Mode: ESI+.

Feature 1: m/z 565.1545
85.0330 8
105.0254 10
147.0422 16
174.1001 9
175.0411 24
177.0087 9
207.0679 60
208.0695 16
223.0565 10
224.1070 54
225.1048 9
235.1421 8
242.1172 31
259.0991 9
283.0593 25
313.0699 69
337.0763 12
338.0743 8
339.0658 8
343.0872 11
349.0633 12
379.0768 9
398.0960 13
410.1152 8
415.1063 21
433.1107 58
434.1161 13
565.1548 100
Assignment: The ion is C26H29O14+. Retention time: 139 s.

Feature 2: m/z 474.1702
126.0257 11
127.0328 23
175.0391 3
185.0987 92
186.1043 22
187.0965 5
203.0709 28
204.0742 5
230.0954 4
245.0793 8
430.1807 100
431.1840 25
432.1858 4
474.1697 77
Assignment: Losses from the precursor: CO2 to 430.1807. Tentative formulas, best first: C23H28N3O6S+, score 0.13. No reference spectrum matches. Retention time: 127 s.

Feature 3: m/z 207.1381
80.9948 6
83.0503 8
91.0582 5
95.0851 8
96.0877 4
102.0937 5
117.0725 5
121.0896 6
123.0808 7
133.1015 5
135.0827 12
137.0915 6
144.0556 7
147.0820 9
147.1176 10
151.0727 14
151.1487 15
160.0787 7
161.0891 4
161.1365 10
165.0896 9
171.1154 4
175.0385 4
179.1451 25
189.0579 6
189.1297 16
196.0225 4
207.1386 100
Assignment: The ion is C13H19O2+. Retention time: 134 s.

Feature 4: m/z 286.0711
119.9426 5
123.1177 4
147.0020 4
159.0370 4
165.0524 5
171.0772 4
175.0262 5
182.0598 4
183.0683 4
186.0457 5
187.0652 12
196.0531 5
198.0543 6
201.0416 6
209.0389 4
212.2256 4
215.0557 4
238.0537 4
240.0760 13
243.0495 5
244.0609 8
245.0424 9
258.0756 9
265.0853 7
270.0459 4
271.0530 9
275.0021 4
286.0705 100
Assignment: Best ion formula, uncertain: C15H12NO5+. Retention time: 138 s.

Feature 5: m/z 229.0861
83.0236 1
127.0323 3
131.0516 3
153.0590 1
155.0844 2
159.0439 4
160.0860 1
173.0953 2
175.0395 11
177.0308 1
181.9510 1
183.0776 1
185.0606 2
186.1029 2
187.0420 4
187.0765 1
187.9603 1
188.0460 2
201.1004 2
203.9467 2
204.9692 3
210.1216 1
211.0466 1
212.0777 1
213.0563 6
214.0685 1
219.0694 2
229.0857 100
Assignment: The ion is C14H13O3+. Retention time: 126 s.

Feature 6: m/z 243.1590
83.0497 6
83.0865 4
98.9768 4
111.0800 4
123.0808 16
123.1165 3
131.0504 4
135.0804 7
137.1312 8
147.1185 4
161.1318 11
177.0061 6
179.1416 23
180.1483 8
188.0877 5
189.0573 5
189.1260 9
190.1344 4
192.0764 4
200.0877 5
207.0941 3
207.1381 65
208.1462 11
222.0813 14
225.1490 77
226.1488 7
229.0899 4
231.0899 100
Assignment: Ion C13H23O4+, likely [M+H]+ of C13H22O4; structure open. Confidence 0.78. Retention time: 133 s.
Assigned peaks: 83.0497 = C5H7O+; 83.0865 = C6H11+; 111.0800 = C7H11O+; 123.0808 = C8H11O+; 131.0504 = C9H7O+; 137.1312 = C10H17+; 147.1185 = C11H15+ (C2H8O4 lost); 161.1318 = C12H17+ (CH6O4 lost); 189.1260 = C13H17O+ (3 H2O lost); 207.1381 = C13H19O2+ (2 H2O lost); 225.1490 = C13H21O3+ (H2O lost)

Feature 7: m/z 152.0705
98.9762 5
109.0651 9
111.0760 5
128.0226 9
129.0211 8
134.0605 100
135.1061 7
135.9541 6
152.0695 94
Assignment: Ion C8H10NO2+, likely [M+H]+ of C8H9NO2; structure open. This scan alone may not settle the call. Confidence 0.93. Retention time: 129 s.
Assigned peaks: 109.0651 = C7H9O+ (HNCO lost); 134.0605 = C8H8NO+ (H2O lost); 152.0695 = C8H10NO2+ (precursor)
Ranked candidates for C8H9NO2 [M+H]+: N-Methylanthranilic Acid, CNc1ccccc1C(=O)O (43%); 2-Amino-3-methylbenzoic acid, Cc1cccc(C(=O)O)c1N (4%); something else (53%)

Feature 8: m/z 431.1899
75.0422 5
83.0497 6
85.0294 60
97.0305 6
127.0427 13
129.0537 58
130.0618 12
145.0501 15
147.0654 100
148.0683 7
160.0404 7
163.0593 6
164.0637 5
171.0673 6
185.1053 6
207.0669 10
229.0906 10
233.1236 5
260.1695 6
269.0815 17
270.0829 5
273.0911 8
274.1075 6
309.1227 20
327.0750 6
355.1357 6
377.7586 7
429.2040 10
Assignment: Tentatively 2-Phenylethyl D-rutinoside, CC1OC(OCC2OC(OCCc3ccccc3)C(O)C(O)C2O)C(O)C(O)C1O or a related isomer (C20H30O10, [M+H]+). Confidence 0.68. Retention time: 128 s.
Assigned peaks: 83.0497 = C5H7O+; 85.0294 = C4H5O2+; 129.0537 = C6H9O3+; 145.0501 = C6H9O4+; 147.0654 = C6H11O4+; 163.0593 = C6H11O5+; 207.0669 = C11H11O4+; 229.0906 = C7H17O8+
Ranked candidates for C20H30O10 [M+H]+: 2-Phenylethyl D-rutinoside, CC1OC(OCC2OC(OCCc3ccccc3)C(O)C(O)C2O)C(O)C(O)C1O (18%); something else (82%)

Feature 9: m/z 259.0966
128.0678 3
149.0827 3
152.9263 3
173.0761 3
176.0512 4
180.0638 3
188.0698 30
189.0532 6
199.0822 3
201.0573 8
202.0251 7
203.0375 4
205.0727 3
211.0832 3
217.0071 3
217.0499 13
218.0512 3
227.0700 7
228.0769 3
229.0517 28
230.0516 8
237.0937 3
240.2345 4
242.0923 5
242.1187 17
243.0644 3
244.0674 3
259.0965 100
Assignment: Best ion formula, uncertain: C15H15O4+. Retention time: 137 s.

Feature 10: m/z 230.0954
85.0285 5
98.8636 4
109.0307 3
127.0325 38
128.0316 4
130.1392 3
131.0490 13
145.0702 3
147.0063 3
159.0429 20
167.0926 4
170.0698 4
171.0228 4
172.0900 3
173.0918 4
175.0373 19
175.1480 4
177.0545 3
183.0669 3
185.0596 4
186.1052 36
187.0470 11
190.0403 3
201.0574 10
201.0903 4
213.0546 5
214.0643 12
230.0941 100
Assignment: The ion is C9H16N3O2S+. This scan alone may not settle the call. Confidence 0.98. Retention time: 128 s.
Assigned peaks: 85.0285 = C4H5O2+; 127.0325 = C5H7N2S+; 171.0228 = C6H7N2O2S+ (C3H9N lost); 172.0900 = C7H14N3S+ (C2H2O2 lost); 186.1052 = C8H16N3S+ (CO2 lost); 214.0643 = C8H12N3O2S+ (CH4 lost); 230.0941 = C9H16N3O2S+ (precursor)

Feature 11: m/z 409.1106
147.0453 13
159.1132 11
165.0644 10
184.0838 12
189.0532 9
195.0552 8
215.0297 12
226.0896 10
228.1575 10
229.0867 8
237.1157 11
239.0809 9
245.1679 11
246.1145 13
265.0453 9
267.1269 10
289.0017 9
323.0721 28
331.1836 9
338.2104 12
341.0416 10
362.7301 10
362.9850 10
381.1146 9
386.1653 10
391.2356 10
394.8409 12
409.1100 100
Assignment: Best ion formula, uncertain: C17H22NaO10+. This scan alone may not settle the call. Retention time: 131 s.

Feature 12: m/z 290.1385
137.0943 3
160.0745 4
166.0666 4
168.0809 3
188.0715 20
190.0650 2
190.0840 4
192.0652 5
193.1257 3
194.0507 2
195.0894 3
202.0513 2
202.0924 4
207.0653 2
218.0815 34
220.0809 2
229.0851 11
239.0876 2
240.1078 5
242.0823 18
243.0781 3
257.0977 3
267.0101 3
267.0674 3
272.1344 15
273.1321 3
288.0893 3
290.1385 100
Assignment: Ion C16H20NO4+, likely [M+H]+ of C16H19NO4; structure open. Confidence 0.85. Retention time: 125 s.
Assigned peaks: 160.0745 = C10H10NO+; 168.0809 = C12H10N+; 188.0715 = C11H10NO2+; 190.0650 = C14H8N+; 192.0652 = C10H10NO3+ (C6H10O lost); 202.0513 = C11H8NO3+ (C5H12O lost); 207.0653 = C11H11O4+ (C5H9N lost); 218.0815 = C12H12NO3+ (C4H8O lost); 229.0851 = C14H13O3+ (C2H7NO lost); 242.0823 = C14H12NO3+ (C2H8O lost); 290.1385 = C16H20NO4+ (precursor)
Ranked candidates for C16H19NO4 [M+H]+: COc1cccc2c(=O)c3c(n(C)c12)OC(C)(C)C(O)C3 (7%); COc1c2c(nc3c(OC)cccc13)OC(C(C)(C)O)C2 (6%); COc1cccc2c3c(c(=O)n(C)c12)CC(C(C)(C)O)O3 (3%); something else (84%)

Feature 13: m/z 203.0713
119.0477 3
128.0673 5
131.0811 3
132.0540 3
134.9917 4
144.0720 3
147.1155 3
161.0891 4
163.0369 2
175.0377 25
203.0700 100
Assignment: The ion is C12H11O3+. This scan alone may not settle the call. Retention time: 128 s.

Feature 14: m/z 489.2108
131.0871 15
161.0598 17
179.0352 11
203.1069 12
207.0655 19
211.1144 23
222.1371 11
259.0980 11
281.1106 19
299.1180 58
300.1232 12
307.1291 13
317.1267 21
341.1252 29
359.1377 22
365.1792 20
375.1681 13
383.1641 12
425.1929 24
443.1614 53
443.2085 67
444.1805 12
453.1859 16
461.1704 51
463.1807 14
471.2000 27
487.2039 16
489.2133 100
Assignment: Best ion formula, uncertain: C26H33O9+. Retention time: 133 s.

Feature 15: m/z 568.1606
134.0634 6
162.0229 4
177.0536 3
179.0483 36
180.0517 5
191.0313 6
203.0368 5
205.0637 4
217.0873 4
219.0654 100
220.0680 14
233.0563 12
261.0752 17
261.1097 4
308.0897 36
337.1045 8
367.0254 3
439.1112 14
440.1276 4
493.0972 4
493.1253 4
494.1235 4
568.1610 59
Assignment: Ion C24H30N3O11S+, likely [M+H]+ of C24H29N3O11S; structure open. Class: Carboxylic acids and derivatives. Confidence 0.82. Retention time: 126 s.
Assigned peaks: 134.0634 = C5H12NOS+; 162.0229 = C5H8NO3S+; 191.0313 = C5H7N2O6+; 203.0368 = C8H11O4S+; 217.0873 = C13H13O3+; 219.0654 = C12H11O4+; 233.0563 = C11H9N2O4+; 493.1253 = C22H25N2O9S+ (C2H5NO2 lost); 494.1235 = C21H24N3O9S+ (C3H6O2 lost); 568.1610 = C24H30N3O11S+ (precursor)
Ranked candidates for C24H29N3O11S [M+H]+: COc1cc2oc(=O)ccc2cc1C(SCC(NC(=O)CCC(N)C(=O)O)C(=O)NCC(=O)O)C(O)C(C)=O (10%); CC1(C)Oc2cc(O)c3ccc(=O)oc3c2C(SCC(NC(=O)CCC(N)C(=O)O)C(=O)NCC(=O)O)C1O (in silico) (9%); CC1(C)Oc2c(O)cc3ccc(=O)oc3c2C(SCC(NC(=O)CCC(N)C(=O)O)C(=O)NCC(=O)O)C1O (in silico) (3%); something else (78%)

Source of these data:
Organism: Citrus sinensis
Acquired on: maXis 4G
Preparation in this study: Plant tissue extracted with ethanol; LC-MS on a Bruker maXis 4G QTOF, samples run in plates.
Run details: strain: Valencia; hlb disease rating: 2; health: Unclassified; genotype: rootstock: Swingle; material: Roots
Dataset: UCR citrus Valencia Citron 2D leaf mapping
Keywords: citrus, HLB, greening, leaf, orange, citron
